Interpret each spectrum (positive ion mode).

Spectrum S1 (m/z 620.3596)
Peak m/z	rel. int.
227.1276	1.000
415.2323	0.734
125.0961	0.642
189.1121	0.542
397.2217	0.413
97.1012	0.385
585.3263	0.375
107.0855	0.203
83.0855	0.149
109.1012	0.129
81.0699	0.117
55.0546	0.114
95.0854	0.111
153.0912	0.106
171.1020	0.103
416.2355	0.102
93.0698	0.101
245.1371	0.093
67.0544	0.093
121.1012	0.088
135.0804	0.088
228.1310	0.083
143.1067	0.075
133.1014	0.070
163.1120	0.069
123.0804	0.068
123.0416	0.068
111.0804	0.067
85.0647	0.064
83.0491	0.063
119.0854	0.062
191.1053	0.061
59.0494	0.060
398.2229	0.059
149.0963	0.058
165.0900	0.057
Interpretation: Small ions: 109.1012 C8H13+, 107.0855 C8H11+, 97.1012 C7H13+, 83.0855 C6H11+, 81.0699 C6H9+. RT 376 s.

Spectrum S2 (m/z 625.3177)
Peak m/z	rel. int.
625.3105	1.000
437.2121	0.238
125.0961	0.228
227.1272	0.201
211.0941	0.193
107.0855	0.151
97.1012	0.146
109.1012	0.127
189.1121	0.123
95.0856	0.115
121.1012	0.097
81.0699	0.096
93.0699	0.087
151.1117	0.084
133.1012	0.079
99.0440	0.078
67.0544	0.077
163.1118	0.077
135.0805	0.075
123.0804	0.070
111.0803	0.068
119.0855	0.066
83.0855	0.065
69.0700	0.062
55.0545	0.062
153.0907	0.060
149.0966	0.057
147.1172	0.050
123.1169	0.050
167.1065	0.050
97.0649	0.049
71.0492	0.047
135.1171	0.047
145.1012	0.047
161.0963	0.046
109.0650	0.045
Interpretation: Small ions: 109.1012 C8H13+, 107.0855 C8H11+, 97.1012 C7H13+, 95.0856 C7H11+, 81.0699 C6H9+. Formula candidates: C27H49N2O14+ (score 0.39, explains 94%). RT 377 s.

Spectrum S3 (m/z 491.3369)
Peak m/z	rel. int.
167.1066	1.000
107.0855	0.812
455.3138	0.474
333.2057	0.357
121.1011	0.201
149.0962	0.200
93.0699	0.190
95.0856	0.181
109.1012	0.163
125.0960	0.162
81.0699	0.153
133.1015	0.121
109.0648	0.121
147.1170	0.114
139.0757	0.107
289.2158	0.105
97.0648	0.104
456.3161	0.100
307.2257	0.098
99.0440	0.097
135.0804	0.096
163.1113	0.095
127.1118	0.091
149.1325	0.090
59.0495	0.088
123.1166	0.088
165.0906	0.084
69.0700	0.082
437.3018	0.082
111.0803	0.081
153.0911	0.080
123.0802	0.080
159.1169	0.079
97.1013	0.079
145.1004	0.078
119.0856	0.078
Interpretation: Tentative composition C29H47O6+. Estimated probability 0.81. RT 378 s.

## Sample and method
Mass spectrometer: Q Exactive
This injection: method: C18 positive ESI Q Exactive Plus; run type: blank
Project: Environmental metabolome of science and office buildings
